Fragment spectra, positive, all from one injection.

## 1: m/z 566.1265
# over 33%
163.039 [C9H7O3+], 566.128 [precursor]
# 8 to 33%
230.043 [C10H9NNaO4+], 404.097 [C19H18NO9+]
# up to 8%
135.045 [C8H7O2+], 145.028 [C9H5O2+], 164.042, 273.028, 359.075 [C16H16NaO8+], 384.040, 405.098, 411.062, 520.123 [C25H23NNaO10+], 540.080
ID: [M+Na]+ of C26H25NO12; a weak lead is O=C(C=Cc1ccc(O)c(O)c1)OC1CC(O)(C(=O)O)CC(O)C1OC(=O)CC1(O)C(=O)Nc2ccccc21 or something close to it. Retention time: 225 s.
Chance of each structure for C26H25NO12 [M+Na]+: O=C(C=Cc1ccc(O)c(O)c1)OC1CC(O)(C(=O)O)CC(OC(=O)CC2(O)C(=O)Nc3ccccc32)C1O: 26% | O=C(C=Cc1ccc(O)c(O)c1)OC1CC(O)(C(=O)O)CC(O)C1OC(=O)CC1(O)C(=O)Nc2ccccc21: 24% | O=C(C=Cc1ccc(O)c(O)c1)OC1C(O)CC(O)(C(=O)O)CC1OC(=O)CC1(O)C(=O)Nc2ccccc21 (in silico): 3% | not listed: 47%

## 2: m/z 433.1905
# over 33%
153.102 [C8H13N2O+], 188.072 [C11H10NO2+], 201.105 [C9H17N2OS+], 205.097 [C11H13N2O2+]
# 8 to 33%
70.065 [C4H8N+], 104.054 [C4H10NS+], 154.105, 159.093, 163.038 [C9H7O3+], 206.100, 229.099, 336.138 [C16H22N3O3S+]
# up to 8%
146.059, 433.196 [precursor]
ID: [M+H]+ of C21H28N4O4S; probably CSCCC(NC(=O)C1CCCN1)C(=O)NC(Cc1c[nH]c2ccccc12)C(=O)O or a near isomer. Class: Carboxylic acids and derivatives. Retention time: 228 s.
Chance of each structure for C21H28N4O4S [M+H]+: CSCCC(NC(=O)C1CCCN1)C(=O)NC(Cc1c[nH]c2ccccc12)C(=O)O: 80% | not listed: 20%

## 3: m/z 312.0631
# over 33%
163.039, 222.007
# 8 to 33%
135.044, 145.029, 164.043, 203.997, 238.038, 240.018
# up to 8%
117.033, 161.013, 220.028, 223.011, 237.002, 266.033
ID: Reads as calcium adduct ion (CaC11H16N2O6+). Retention time: 230 s.

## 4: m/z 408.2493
# over 33%
136.076 [C8H10NO+]
# 8 to 33%
86.097 [C5H12N+], 120.081 [C8H10N+], 163.038 [C9H7O3+], 249.160 [C14H21N2O2+]
# up to 8%
91.053, 119.047, 129.103, 132.100, 137.079, 164.045, 243.148, 245.188, 249.125
ID: [M+H]+ of C21H33N3O5; a weak lead is Neurotensin 11-13, CCC(C)C(NC(=O)C(N)Cc1ccc(O)cc1)C(=O)NC(CC(C)C)C(=O)O or something close to it. Retention time: 233 s.
Chance of each structure for C21H33N3O5 [M+H]+: Tyr-Leu-Leu, CC(C)CC(NC(=O)C(CC(C)C)NC(=O)C(N)Cc1ccc(O)cc1)C(=O)O: 19% | Neurotensin 11-13, CCC(C)C(NC(=O)C(N)Cc1ccc(O)cc1)C(=O)NC(CC(C)C)C(=O)O: 12% | Tyr-Leu-Ile, CCC(C)C(NC(=O)C(CC(C)C)NC(=O)C(N)Cc1ccc(O)cc1)C(=O)O: 5% | not listed: 64%

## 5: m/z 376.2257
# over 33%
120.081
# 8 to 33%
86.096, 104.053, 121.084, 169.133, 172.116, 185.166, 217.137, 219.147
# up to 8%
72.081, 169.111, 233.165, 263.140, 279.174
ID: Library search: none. Formula: undetermined. Low-mass fragments fit 120.081 C8H10N+, 86.096 C5H12N+, 72.081 C4H10N+. Often a marker: 120.081 (phenylalanine immonium); isomers are possible. Retention time: 238 s.

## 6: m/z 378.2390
# over 33%
177.091 [C11H13O2+], 219.102 [C13H15O3+]
# 8 to 33%
86.096 [C5H12N+], 120.081 [C8H10N+], 159.081 [C11H11O+], 185.165 [C10H21N2O+]
# up to 8%
85.028 [C4H5O2+], 131.084, 163.038, 166.087 [C9H12NO2+], 178.097, 213.158, 220.104, 265.155 [C14H21N2O3+]
ID: Likely formula C20H31N3O4 ([M+H]+, ion C20H32N3O4+). This scan alone may not settle the call. Retention time: 240 s.
Chance of each structure for C20H31N3O4 [M+H]+: Phe-Val-Ile, CCC(C)C(NC(=O)C(NC(=O)C(N)Cc1ccccc1)C(C)C)C(=O)O: 5% | Phe-Leu-Val, CC(C)CC(NC(=O)C(N)Cc1ccccc1)C(=O)NC(C(=O)O)C(C)C: 4% | Phe-Ile-Val, CCC(C)C(NC(=O)C(N)Cc1ccccc1)C(=O)NC(C(=O)O)C(C)C: 4% | not listed: 87%

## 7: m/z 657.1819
# over 33%
137.060 [C8H9O2+], 163.039 [C9H7O3+], 177.055 [C10H9O3+], 299.055 [C16H11O6+]
# 8 to 33%
149.060 [C9H9O2+], 151.039 [C8H7O3+], 153.055 [C8H9O3+], 178.057, 191.033 [C10H7O4+], 275.091 [C15H15O5+], 285.076 [C16H13O5+], 300.059, 301.069, 303.087 [C16H15O6+]
ID: Likely formula C32H32O15 ([M+H]+, ion C32H33O15+). Retention time: 241 s.

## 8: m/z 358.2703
# over 33%
86.097 [C5H12N+], 199.181 [C11H23N2O+]
# 8 to 33%
132.100, 163.039 [C9H7O3+], 227.175 [C12H23N2O2+], 245.187 [C12H25N2O3+]
# up to 8%
87.101, 145.028, 164.044, 200.184, 246.189
ID: Likely formula C18H35N3O4 ([M+H]+, ion C18H36N3O4+). Retention time: 246 s.
Chance of each structure for C18H35N3O4 [M+H]+: Leu-leu-leu, CC(C)CC(N)C(=O)NC(CC(C)C)C(=O)NC(CC(C)C)C(=O)O: 15% | Ile-Ile-Ile, CCC(C)C(N)C(=O)NC(C(=O)NC(C(=O)O)C(C)CC)C(C)CC: 4% | not listed: 81%

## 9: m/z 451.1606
# over 33%
163.039 [C9H7O3+]
# 8 to 33%
164.043, 287.055 [C15H11O6+]
# up to 8%
95.049, 111.044, 117.035, 135.044 [C8H7O2+], 139.038, 145.027, 181.052, 185.045, 271.118 [C13H19O6+], 319.081, 337.093
ID: Ion formula probably C22H27O10+. Retention time: 252 s.

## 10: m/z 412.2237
# over 33%
120.082, 163.038 [C9H7O3+]
# 8 to 33%
219.149 [C13H19N2O+]
# up to 8%
86.099, 135.044 [C8H7O2+], 145.029 [C9H5O2+], 164.041, 166.085, 172.116, 325.091
ID: Ion formula probably C23H30N3O4+. Retention time: 253 s.

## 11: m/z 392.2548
# over 33%
86.097 [C5H12N+], 120.081 [C8H10N+]
# 8 to 33%
121.085, 199.180 [C11H23N2O+], 233.167, 279.170 [C15H23N2O3+]
# up to 8%
87.101, 132.103, 163.038, 166.086 [C9H12NO2+], 227.177, 261.158
ID: [M+H]+ of C21H33N3O4; a weak lead is Phe-Leu-Ile, CCC(C)C(NC(=O)C(CC(C)C)NC(=O)C(N)Cc1ccccc1)C(=O)O or something close to it. Retention time: 257 s.

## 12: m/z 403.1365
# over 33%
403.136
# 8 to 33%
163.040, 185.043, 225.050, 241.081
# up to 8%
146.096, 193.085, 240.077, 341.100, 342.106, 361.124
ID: Ion formula probably C19H24NaO8+. This ion alone may not settle the call. Retention time: 260 s.

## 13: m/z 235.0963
# over 33%
175.076 [C11H11O2+]
# 8 to 33%
204.080, 235.095 [precursor]
# up to 8%
91.056, 176.076, 205.080
ID: Likely formula C13H14O4 ([M+H]+, ion C13H15O4+). Retention time: 263 s.

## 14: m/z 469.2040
# over 33%
469.204 [precursor]
# 8 to 33%
163.038 [C9H7O3+]
# up to 8%
93.071 [C7H9+], 107.083, 132.102, 135.044 [C8H7O2+], 143.118, 189.125 [C11H18NaO+], 237.027, 249.028, 333.081 [C11H18NaO10+], 334.087, 371.137, 372.139
ID: Likely formula C21H34O10 ([M+Na]+, ion C21H34NaO10+). This scan alone may not settle the call. Retention time: 267 s.
Chance of each structure for C21H34O10 [M+Na]+: CC1(C)C2C=C(COC3OC(COC4OCC(O)(CO)C4O)C(O)C(O)C3O)CC1C2: 6% | CC1(C)C2CC=C(COC3OC(COC4OCC(O)C(O)C4O)C(O)C(O)C3O)C1C2: 4% | not listed: 90%

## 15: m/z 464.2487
# over 33%
163.040 [C9H7O3+]
# 8 to 33%
86.096, 93.071, 107.088, 115.041, 120.080, 131.091, 133.044, 135.041, 135.116 [C10H15+], 145.029 [C9H5O2+], 333.083, 371.135
# up to 8%
177.130
ID: Likely formula C21H34O10 ([M+NH4]+, ion C21H38NO10+). This ion alone may not settle the call. Retention time: 268 s.

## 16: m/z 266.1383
# over 33%
163.039 [C9H7O3+], 207.066 [C11H11O4+]
# 8 to 33%
135.044 [C8H7O2+], 145.028 [C9H5O2+], 208.069
# up to 8%
98.976, 116.984, 117.033 [C8H5O+], 143.000, 161.017, 164.041, 170.995, 195.050, 219.020
ID: [M]+ of C14H20NO4; probably Caffeoylcholine, C[N+](C)(C)CCOC(=O)C=Cc1ccc(O)c(O)c1 or a near isomer. Class: Cinnamic acids and derivatives. Retention time: 274 s.
Chance of each structure for C14H20NO4 [M]+: Caffeoylcholine, C[N+](C)(C)CCOC(=O)C=Cc1ccc(O)c(O)c1: 34% | not listed: 66%

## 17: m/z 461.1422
# over 33%
163.039 [C9H7O3+], 461.143 [precursor]
# 8 to 33%
135.043 [C6H8NaO2+], 164.045, 273.028, 299.109
# up to 8%
117.036, 120.081, 145.029 [C9H5O2+], 195.051 [C6H11O7+], 255.016, 281.099 [C12H18NaO6+], 351.093, 359.075 [C16H16NaO8+]
ID: Likely formula C21H26O10 ([M+Na]+, ion C21H26NaO10+). Class: Organooxygen compounds. Retention time: 276 s.

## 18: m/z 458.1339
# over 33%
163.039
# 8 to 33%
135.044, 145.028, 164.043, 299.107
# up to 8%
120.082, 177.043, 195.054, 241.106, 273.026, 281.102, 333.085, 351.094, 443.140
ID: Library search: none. Formula: undetermined. Retention time: 276 s.

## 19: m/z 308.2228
# over 33%
290.211 [C18H28NO2+], 308.222 [precursor]
# 8 to 33%
179.131 [C11H17NO+•], 262.219, 291.214
# up to 8%
119.087, 122.058, 133.102 [C10H13+], 136.075 [C8H10NO+], 158.998, 163.037, 177.005, 192.140, 292.217
ID: Likely formula C18H29NO3 ([M+H]+, ion C18H30NO3+). This scan alone may not settle the call. Retention time: 285 s.
Chance of each structure for C18H29NO3 [M+H]+: 1-hydroxy-12-(5-hydroxy-6-methylpyridin-2-yl)dodecan-6-one, Cc1nc(CCCCCCC(=O)CCCCCO)ccc1O: 5% | 12-(4-hydroxyanilino)dodecanoic acid, O=C(O)CCCCCCCCCCCNc1ccc(O)cc1: 3% | O=C(O)CC1(CN2CC3(CCCCC3)CC2=O)CCCCC1: 3% | not listed: 89%

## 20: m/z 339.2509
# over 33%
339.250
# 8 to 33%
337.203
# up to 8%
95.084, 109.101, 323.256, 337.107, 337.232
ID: Ion formula probably C18H36NaO4+. Retention time: 405 s.

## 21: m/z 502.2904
# over 33%
195.003 [C3H9NaO6P+], 308.294 [C20H38NO+]
# 8 to 33%
309.297
# up to 8%
176.990, 196.008, 228.976, 246.991, 348.287, 364.975, 382.984, 444.218, 462.228, 463.237, 502.285 [precursor]
ID: Likely formula C23H46NO7P ([M+Na]+, ion C23H46NNaO7P+). Class: Glycerophospholipids. Retention time: 413 s.
Chance of each structure for C23H46NO7P [M+Na]+: GP-NAE 18:1, CCCCCCCCC=CCCCCCCCC(=O)NCCOP(=O)(O)OCC(O)CO: 52% | CCCCCCCCC=CCCCCCCCC(=O)C(CN)OP(=O)(O)OCC(O)CO: 6% | not listed: 42%

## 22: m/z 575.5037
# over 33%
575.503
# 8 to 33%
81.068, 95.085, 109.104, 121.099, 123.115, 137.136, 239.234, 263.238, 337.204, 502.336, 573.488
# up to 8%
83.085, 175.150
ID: Ion formula probably C37H67O4+. The call may need more than this one scan. Retention time: 447 s.

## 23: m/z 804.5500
# over 33%
146.981 [C2H5NaO4P+], 621.485, 745.479 [C41H71NaO8P+], 804.552 [precursor]
# 8 to 33%
86.098, 184.072, 502.327 [C24H50NNaO6P+], 503.333, 599.504 [C39H67O4+], 600.505, 622.490, 746.480, 801.537, 802.042
ID: Likely formula C44H80NO8P ([M+Na]+, ion C44H80NNaO8P+). Retention time: 448 s.

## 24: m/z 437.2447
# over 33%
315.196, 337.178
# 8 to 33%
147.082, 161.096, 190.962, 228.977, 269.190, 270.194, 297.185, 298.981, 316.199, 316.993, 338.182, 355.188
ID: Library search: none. Formula: undetermined. Retention time: 452 s.

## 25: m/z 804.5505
# over 33%
146.982 [C2H5NaO4P+], 621.486, 745.478 [C41H71NaO8P+], 804.552 [precursor]
# 8 to 33%
86.097 [C5H12N+], 502.330 [C26H49NO6P+], 599.504 [C39H67O4+], 600.509, 622.489, 746.480
# up to 8%
164.993 [C2H7NaO5P+], 465.238 [C23H39NaO6P+], 623.491, 747.482
ID: Likely formula C44H80NO8P ([M+Na]+, ion C44H80NNaO8P+). Class: Glycerophospholipids. Retention time: 494 s.

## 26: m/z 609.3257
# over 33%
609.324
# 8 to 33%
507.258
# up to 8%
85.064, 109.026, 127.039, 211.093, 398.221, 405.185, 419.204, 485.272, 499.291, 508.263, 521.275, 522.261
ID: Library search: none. Formula: undetermined. Low-mass fragments fit 127.039 C6H7O3+, 85.064 C5H9O+. Retention time: 506 s.

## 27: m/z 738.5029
# over 33%
601.519
# 8 to 33%
164.009 [C2H8NNaO4P+], 379.282 [C21H40NaO4+], 575.504 [C37H67O4+], 597.484 [C37H66NaO4+], 599.503 [C37H68NaO4+], 600.504, 602.524, 695.465 [C37H69NaO8P+], 738.504 [precursor]
# up to 8%
184.072, 263.237 [C18H31O+], 576.503, 598.489
ID: Ion formula probably C39H74NNaO8P+. Retention time: 512 s.

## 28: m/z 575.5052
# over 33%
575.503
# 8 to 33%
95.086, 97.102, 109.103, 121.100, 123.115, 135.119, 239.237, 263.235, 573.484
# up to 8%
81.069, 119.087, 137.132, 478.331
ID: Ion formula probably C37H67O4+. The call may need more than this one scan. Retention time: 513 s.

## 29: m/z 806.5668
# over 33%
146.982 [C2H5NaO4P+], 623.501, 747.494 [C41H73NaO8P+], 806.567 [precursor]
# 8 to 33%
601.519, 602.524, 624.505, 748.498
# up to 8%
86.097 [C5H12N+], 164.993, 184.072, 625.508, 749.500, 804.553
ID: Ion formula probably C44H82NNaO8P+. Class: Glycerophospholipids. Retention time: 571 s.

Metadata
Source given for the study: food metagenome
Instrument: maXis
Preparation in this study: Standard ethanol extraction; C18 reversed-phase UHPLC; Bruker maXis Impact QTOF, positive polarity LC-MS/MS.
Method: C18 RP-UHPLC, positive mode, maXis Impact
Extract: ethanol
Project: GFOP - Food - Plate11 grain nut
